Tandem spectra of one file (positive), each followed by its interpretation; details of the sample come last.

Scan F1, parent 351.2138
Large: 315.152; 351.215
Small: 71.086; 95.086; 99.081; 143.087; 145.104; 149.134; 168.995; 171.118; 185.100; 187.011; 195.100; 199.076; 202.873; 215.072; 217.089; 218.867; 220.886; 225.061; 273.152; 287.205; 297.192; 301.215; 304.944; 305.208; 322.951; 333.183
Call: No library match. No formula scored well. By mass alone: 95.086 C7H11+, 71.086 C5H11+. The spectrum may be mixed. Retention time: 12.2 min. CE 32.

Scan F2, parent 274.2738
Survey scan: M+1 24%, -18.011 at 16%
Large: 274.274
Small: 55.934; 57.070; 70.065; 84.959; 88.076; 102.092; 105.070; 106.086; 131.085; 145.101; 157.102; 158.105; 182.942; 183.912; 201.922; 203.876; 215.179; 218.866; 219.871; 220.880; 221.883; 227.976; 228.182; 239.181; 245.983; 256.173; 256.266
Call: [M+H]+ of C16H35NO2; a weak lead is Lauryldiethanolamine, CCCCCCCCCCCCN(CCO)CCO or something close to it. Retention time: 12.3 min. CE 32.

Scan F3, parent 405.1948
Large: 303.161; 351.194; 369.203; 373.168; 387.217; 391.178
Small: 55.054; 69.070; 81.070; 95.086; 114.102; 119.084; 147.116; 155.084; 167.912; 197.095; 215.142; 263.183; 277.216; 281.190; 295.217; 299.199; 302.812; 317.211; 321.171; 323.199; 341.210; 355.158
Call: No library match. No formula scored well. Losses from the precursor: CH4O to 373.168. By mass alone: 114.102 C5H12N3+, 95.086 C7H11+, 81.070 C6H9+, 69.070 C5H9+, 55.054 C4H7+. The spectrum may be mixed. Retention time: 12.3 min. CE 32.

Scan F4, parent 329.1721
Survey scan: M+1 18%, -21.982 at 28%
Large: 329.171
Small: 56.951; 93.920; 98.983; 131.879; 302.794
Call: The ion is C18H26NaO4+. This ion alone may not settle the call. Retention time: 12.3 min. CE 32.

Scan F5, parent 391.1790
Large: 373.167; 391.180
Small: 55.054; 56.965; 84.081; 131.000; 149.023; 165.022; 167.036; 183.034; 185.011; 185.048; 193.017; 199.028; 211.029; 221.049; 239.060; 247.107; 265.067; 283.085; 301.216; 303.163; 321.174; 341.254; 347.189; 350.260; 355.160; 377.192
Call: Reads as metal adduct ion. Confidence 0.56. The spectrum may be mixed. Retention time: 12.3 min. CE 32.

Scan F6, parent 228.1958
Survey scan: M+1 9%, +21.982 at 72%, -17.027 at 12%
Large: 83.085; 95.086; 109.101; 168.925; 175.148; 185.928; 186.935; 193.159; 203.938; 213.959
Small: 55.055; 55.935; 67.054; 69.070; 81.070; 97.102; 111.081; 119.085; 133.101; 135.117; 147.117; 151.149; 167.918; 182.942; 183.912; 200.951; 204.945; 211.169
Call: The ion is C13H26NO2+. Retention time: 12.3 min. CE 32.

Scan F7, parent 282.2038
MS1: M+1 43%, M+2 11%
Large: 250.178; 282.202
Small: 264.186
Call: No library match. No formula scored well. Losses from the precursor: CH4O to 250.178. Retention time: 12.3 min. CE 32.

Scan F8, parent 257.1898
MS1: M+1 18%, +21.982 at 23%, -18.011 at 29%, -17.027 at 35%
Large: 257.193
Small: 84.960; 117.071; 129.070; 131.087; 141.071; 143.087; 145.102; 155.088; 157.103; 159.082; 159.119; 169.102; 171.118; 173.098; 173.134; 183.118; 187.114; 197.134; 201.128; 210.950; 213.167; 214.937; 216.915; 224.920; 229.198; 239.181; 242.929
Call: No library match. No formula scored well. Losses from the precursor: C4H8 to 201.128. By mass alone: 169.102 C13H13+, 145.102 C11H13+, 129.070 C10H9+. Retention time: 12.3 min. CE 32.

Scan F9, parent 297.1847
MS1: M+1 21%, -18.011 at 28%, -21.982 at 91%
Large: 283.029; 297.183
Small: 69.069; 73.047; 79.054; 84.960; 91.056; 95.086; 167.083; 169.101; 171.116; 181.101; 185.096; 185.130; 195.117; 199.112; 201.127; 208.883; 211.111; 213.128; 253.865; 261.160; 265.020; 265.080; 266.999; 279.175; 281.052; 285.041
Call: Tentative composition C20H25O2+. This scan alone may not settle the call. Retention time: 12.3 min. CE 32.

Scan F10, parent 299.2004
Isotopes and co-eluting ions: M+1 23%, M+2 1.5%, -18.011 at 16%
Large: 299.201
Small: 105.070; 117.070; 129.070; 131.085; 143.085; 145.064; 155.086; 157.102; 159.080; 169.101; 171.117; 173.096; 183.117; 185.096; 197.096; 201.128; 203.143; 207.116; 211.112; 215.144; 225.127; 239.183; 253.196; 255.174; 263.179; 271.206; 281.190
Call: [M+H-H2O]+ of C20H28O3; best candidate, uncertain: 15-deoxy-PGJ2, CCCCCC=CC=C1C(=O)C=CC1CC=CCCCC(=O)O. Confidence 0.57. Retention time: 12.3 min. CE 32.
Peaks: 105.070 C8H9+; 117.070 C9H9+; 129.070 C10H9+; 131.085 C10H11+; 143.085 C11H11+; 145.064 C10H9O+; 155.086 C12H11+; 157.102 C12H13+; 159.080 C11H11O+; 169.101 C13H13+; 171.117 C13H15+; 173.096 C12H13O+; 183.117 C14H15+; 185.096 C13H13O+; 197.096 C14H13O+; 201.128 C14H17O+; 203.143 C14H19O+; 211.112 C15H15O+; 215.144 C15H19O+; 225.127 C16H17O+; 255.174 C18H23O+; 263.179 C20H23+; 271.206 C19H27O+; 281.190 C20H25O+; 299.201 C20H27O2+ precursor
Ranked candidates: 15-deoxy-PGJ2, CCCCCC=CC=C1C(=O)C=CC1CC=CCCCC(=O)O as [M+H-H2O]+: 0.57; Prostaglandin J2, CCCCCC(O)C=CC1C(=O)C=CC1CC=CCCCC(=O)O as [M+H-2H2O]+: 0.17; CCCCCC=CC=C1C(=O)CC(O)C1CC=CCCCC(=O)O as [M+H-2H2O]+: 0.07; 15-deoxy-Delta(12,14)-prostaglandin A2, CCCCCC=CC=C1C=CC(=O)C1CC=CCCCC(=O)O as [M+H-H2O]+: 0.05; not listed: 0.14

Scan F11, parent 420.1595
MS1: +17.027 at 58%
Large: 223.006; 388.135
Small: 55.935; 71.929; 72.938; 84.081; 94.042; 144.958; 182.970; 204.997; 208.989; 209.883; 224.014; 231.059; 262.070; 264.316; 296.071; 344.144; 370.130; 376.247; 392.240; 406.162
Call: Probably not a sample metabolite as such: iron adduct ion, FeC18H35NO4Cl+. Confidence 0.81. Retention time: 12.3 min. CE 32.

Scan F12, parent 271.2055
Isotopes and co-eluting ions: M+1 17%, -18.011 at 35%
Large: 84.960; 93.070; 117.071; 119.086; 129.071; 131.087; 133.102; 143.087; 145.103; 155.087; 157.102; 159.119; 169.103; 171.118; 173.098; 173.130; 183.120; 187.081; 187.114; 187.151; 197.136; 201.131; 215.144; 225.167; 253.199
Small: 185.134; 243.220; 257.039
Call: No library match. No formula scored well. Losses from the precursor: C4H8 to 215.144. By mass alone: 157.102 C12H13+, 133.102 C10H13+, 129.071 C10H9+, 119.086 C9H11+, 93.070 C7H9+. Retention time: 12.3 min. CE 32.

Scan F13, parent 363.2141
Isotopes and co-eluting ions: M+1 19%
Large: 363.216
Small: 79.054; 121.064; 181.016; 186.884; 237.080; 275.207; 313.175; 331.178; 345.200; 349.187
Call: Tentative composition C19H32NaO5+. This ion alone may not settle the call. Retention time: 12.3 min. CE 32.

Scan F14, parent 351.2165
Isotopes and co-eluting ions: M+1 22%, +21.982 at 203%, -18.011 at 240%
Large: 273.185; 287.201; 305.211; 315.195; 333.205; 351.212
Small: 71.086; 81.070; 99.080; 105.070; 119.086; 131.086; 143.085; 145.103; 157.102; 171.117; 173.096; 185.095; 189.127; 202.873; 218.868; 220.883; 227.179; 245.191; 269.191; 297.187; 304.942; 322.957
Call: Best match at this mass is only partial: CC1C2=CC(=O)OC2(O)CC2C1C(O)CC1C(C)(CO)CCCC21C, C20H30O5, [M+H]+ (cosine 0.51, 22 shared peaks). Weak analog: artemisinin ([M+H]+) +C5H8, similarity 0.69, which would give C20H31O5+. Candidate ion formulas, none certain: C20H31O5+, score 0.94. The first would be C20H30O5 as [M+H]+. Under C20H31O5+: fragments: 315.195 C20H27O3+, 305.211 C19H29O3+, 287.201 C19H27O2+, 273.185 C18H25O2+, 269.191 C19H25O+, 245.191 C17H25O+, 227.179 C17H23+, 189.127 C13H17O+, 173.096 C12H13O+, 171.117 C13H15+, 157.102 C12H13+, 143.085 C11H11+, 131.086 C10H11+, 119.086 C9H11+, 105.070 C8H9+, 99.080 C6H11O+, 81.070 C6H9+, 71.086 C5H11+. Losses from the precursor: 2 H2O to 315.195, CH2O2 to 305.211, CH2O2 + H2O to 287.201. Retention time: 12.3 min. CE 32.

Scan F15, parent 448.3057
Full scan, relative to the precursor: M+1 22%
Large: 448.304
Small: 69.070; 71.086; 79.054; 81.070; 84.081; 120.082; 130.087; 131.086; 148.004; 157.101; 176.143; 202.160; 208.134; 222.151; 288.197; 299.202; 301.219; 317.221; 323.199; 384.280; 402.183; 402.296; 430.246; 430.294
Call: Tentative composition C26H42NO5+. Retention time: 12.3 min. CE 32.

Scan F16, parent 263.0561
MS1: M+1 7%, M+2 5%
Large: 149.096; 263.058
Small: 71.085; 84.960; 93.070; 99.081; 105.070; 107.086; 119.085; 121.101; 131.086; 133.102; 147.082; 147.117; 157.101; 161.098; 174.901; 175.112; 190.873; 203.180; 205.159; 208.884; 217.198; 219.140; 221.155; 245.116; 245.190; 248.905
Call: Reads as inorganic or metal-containing ion. This scan alone may not settle the call. Confidence 0.78. Retention time: 12.3 min. CE 32.

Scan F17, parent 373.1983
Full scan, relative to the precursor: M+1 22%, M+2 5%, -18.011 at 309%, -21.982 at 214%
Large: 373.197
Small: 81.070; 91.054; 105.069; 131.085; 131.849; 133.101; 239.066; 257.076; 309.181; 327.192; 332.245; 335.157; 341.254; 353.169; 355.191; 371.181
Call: Ion C20H30NaO5+, likely [M+Na]+ of C20H30O5; structure open. Retention time: 12.3 min. CE 32.

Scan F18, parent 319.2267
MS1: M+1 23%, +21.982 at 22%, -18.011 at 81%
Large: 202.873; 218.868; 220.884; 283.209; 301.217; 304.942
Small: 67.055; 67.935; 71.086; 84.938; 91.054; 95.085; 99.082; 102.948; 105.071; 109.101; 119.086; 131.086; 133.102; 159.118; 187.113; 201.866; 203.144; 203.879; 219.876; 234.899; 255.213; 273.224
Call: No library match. No formula scored well. Losses from the precursor: H2O to 301.217. By mass alone: 159.118 C12H15+, 133.102 C10H13+, 119.086 C9H11+, 109.101 C8H13+, 95.085 C7H11+, 91.054 C7H7+, 71.086 C5H11+, 67.055 C5H7+. Retention time: 12.3 min. CE 32.

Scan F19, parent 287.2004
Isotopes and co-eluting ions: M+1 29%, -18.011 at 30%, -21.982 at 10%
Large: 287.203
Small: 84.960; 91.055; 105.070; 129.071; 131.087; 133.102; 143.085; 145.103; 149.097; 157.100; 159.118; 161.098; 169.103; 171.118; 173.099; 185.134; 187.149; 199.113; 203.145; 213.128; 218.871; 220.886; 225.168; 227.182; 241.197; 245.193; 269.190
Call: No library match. No formula scored well. Losses from the precursor: H2O to 269.190. By mass alone: 149.097 C10H13O+, 129.071 C10H9+, 105.070 C8H9+, 91.055 C7H7+. Possible markers: 91.055 (benzyl or tropylium). Retention time: 12.3 min. CE 32.

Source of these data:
Organism or sample type: Homo sapiens
MS platform: Thermo Q Exactive HF-X Orbitrap
Study design: Pilot study testing the feasibility of untargeted metabolomics on human seminal plasma from a cohort on environmental effects on sperm and development. Samples are grouped by semen quality and live birth outcome, alongside NIST plasma reference material and pooled QC samples.
Material: seminal plasma
Birth outcome: Live birth
Clinical group: normal semen quality
Sample metadata: seminal quality: NSQ
Study: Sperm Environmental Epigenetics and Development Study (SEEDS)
